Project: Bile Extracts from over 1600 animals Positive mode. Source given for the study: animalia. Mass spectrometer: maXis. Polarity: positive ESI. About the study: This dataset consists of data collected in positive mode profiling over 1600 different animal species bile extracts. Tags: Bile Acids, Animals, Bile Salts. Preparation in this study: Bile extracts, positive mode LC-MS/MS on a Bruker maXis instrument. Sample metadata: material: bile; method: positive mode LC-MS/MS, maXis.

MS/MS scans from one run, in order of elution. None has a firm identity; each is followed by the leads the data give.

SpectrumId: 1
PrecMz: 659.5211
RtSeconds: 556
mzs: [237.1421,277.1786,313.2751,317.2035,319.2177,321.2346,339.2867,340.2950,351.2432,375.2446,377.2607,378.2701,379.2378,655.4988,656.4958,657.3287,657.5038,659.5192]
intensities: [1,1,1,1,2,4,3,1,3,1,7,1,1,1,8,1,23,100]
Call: Composition C39H72NaO6+; not identified further.

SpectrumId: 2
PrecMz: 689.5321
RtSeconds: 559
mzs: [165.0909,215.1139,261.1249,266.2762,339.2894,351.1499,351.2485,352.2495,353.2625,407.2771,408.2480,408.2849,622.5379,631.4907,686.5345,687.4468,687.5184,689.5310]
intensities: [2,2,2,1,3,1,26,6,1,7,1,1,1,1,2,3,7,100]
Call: Ion formula probably C40H74NaO7+.
Peak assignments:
  165.0909 C10H13O2+
  339.2894 C21H39O3+
  351.2485 C19H36NaO4+
  689.5310 precursor

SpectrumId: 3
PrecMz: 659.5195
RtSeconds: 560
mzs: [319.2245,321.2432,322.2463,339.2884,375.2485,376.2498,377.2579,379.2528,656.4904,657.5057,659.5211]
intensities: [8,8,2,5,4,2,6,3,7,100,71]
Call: Composition C39H72NaO6+; not identified further.

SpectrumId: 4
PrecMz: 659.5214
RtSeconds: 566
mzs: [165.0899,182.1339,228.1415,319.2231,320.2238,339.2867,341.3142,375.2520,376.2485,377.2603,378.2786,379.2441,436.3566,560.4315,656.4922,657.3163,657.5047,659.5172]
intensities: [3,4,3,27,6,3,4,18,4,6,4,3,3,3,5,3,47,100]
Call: Ion formula probably C39H72NaO6+. A better scan would help confirm this.

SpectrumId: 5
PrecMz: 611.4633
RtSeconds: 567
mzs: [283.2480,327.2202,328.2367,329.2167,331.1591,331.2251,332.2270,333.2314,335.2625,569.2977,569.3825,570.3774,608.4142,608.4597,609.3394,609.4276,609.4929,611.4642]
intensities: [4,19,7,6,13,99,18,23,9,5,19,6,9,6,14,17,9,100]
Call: Ion formula probably C39H63O5+.

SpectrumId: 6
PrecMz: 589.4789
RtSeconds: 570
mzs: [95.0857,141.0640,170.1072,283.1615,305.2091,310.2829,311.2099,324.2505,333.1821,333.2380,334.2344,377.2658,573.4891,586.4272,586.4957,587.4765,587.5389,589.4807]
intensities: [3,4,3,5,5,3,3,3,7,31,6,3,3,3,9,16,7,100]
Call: Composition C35H66NaO5+; not identified further. A better scan would help confirm this.

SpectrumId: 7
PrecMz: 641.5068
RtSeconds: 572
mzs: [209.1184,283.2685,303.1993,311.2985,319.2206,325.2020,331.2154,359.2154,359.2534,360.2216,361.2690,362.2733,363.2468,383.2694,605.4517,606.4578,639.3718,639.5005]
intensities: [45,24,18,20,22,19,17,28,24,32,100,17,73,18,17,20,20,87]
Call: Ion formula probably C41H69O5+. A better scan would help confirm this.

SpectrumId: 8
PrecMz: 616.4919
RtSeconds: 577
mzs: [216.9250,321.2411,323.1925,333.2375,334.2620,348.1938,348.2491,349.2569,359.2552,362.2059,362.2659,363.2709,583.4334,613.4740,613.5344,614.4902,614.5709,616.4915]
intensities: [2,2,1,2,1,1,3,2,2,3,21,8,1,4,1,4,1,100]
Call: Ion formula probably C38H66NO5+. (p = 0.58).
Chance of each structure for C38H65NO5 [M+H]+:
  CCC=CCC=CCC=CC(CCCCCCCCC(=O)NCC(=O)O)OC(=O)CCCCCCCC=CCCCCCC: 0.14
  something else: 0.86
Peak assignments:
  321.2411 C20H33O3+
  359.2552 C23H35O3+
  362.2659 C22H36NO3+
  616.4915 precursor

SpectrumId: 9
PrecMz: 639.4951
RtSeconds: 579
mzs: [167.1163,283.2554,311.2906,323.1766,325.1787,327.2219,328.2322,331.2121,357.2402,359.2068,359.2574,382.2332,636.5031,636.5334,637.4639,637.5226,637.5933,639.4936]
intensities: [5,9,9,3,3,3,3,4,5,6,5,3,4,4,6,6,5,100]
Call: Ion formula probably C41H67O5+. A better scan would help confirm this.

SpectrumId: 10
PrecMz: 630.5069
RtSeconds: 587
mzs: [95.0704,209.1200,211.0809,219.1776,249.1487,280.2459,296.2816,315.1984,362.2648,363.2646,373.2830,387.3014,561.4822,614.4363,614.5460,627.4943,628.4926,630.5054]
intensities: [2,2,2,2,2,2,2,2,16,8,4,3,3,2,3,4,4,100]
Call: Ion formula probably C39H68NO5+.

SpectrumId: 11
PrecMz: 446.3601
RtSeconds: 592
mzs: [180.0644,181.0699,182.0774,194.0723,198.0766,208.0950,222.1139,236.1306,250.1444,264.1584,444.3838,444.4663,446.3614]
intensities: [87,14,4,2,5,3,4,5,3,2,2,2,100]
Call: Ion formula probably C28H48NO3+. A better scan would help confirm this. (p = 0.61).
Peak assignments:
  180.0644 C9H10NO3+
  446.3614 precursor

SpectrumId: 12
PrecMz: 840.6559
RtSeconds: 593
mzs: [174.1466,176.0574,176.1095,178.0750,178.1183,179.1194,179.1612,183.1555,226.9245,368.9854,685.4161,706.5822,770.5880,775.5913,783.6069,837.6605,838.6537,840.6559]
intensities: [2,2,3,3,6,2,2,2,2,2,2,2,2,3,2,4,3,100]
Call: Ion formula probably C48H90NO10+. A better scan would help confirm this.

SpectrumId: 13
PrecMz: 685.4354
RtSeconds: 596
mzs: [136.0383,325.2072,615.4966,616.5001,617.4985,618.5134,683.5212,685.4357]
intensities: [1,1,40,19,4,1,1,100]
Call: Composition C42H63NaO4P+; not identified further. This ion alone may not settle the call.

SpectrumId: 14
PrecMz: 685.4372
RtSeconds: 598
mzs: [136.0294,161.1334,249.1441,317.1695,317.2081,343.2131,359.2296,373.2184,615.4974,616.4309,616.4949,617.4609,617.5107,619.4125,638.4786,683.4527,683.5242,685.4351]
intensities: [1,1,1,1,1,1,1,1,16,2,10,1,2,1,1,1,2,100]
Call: Ion formula probably C42H63NaO4P+. This ion alone may not settle the call.

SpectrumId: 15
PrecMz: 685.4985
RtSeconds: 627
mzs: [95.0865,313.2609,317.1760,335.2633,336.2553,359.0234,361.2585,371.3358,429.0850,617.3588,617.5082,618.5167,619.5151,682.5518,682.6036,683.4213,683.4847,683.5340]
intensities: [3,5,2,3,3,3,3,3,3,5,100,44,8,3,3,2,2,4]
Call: Reads as inorganic or metal-containing ion. A better scan would help confirm this. (p = 0.75)

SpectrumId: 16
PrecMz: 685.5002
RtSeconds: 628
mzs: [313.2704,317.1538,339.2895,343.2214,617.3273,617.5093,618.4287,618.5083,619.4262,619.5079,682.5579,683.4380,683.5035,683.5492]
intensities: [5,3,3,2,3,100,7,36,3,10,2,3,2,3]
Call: Reads as inorganic or metal-containing ion. A better scan would help confirm this. (p = 0.75)

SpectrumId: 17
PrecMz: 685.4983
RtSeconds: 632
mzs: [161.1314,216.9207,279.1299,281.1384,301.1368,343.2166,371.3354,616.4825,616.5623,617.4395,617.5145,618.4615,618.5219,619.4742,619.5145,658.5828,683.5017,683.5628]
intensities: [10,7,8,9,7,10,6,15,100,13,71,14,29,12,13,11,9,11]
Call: Reads as siloxane background ion. A better scan would help confirm this. (p = 0.89)

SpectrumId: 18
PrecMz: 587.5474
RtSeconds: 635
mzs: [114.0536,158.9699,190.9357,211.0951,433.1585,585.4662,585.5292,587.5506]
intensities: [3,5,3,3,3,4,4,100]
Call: Reads as inorganic or metal-containing ion. A better scan would help confirm this. (p = 0.78)

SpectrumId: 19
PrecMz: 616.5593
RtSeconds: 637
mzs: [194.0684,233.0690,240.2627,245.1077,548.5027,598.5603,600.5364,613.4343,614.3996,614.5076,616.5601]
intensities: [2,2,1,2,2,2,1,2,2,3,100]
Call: Ion formula probably C40H74NO3+. A better scan would help confirm this.

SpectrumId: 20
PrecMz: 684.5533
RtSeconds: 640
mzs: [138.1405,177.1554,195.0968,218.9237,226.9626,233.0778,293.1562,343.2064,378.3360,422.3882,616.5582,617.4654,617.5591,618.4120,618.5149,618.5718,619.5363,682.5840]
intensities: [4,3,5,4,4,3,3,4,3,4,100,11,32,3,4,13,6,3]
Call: Reads as inorganic or metal-containing ion. (p = 0.80)

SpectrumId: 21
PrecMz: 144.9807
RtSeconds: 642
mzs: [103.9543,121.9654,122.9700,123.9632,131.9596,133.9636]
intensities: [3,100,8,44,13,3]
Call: Reads as inorganic or metal-containing ion. (p = 0.80)

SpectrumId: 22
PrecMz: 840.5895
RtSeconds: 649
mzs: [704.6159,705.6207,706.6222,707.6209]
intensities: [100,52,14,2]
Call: Ion formula probably C50H83NO7P+.

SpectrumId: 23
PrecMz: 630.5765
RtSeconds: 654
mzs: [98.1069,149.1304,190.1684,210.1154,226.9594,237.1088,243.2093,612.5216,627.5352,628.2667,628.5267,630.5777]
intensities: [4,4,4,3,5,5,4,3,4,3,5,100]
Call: Ion formula probably C39H77NNaO3+. A better scan would help confirm this.

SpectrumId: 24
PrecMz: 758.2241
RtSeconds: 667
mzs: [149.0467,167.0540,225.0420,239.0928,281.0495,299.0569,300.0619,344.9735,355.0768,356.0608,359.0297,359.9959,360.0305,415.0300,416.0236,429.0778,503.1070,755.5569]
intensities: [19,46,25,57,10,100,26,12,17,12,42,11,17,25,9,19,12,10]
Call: Reads as siloxane background ion. A better scan would help confirm this. (p = 0.93)

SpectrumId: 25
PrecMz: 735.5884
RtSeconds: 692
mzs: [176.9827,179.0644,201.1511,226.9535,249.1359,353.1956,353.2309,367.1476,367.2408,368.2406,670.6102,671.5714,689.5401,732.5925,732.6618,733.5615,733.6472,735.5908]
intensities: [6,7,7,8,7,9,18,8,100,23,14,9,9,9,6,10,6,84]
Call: Ion formula probably C46H80NaO5+. A better scan would help confirm this.
